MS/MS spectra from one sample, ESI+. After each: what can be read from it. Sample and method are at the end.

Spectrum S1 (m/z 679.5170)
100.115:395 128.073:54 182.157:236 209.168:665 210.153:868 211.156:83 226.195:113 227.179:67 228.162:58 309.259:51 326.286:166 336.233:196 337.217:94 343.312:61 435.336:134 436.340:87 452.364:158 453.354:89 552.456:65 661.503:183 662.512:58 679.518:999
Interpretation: The ion is C36H67N6O6+. Much of the strong signal is not assigned to this ion. RT 0.9 min.

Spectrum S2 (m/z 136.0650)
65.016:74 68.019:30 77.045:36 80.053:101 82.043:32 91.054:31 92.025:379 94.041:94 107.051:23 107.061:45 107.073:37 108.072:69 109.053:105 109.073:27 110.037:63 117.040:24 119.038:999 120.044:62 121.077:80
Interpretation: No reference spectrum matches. No confident formula. Neutral losses: NH3 to 119.038. RT 0.9 min.

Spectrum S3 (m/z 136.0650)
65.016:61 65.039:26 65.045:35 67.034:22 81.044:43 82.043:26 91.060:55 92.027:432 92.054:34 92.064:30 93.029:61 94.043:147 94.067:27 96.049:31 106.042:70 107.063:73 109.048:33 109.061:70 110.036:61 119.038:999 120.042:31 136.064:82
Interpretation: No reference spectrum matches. Tentative formulas, best first: C4H11ClN3+, score 0.11. Neutral losses: NH3 to 119.038. RT 0.9 min.

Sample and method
MS platform: Xevo G2 Q-Tof
Preparation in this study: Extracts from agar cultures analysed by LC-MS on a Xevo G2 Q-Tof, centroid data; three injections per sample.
This injection: run type: medium control; medium: PDA
Project: Cocultivos B. velezensis contra patogenos B. glumae, G. graminis y R. solani
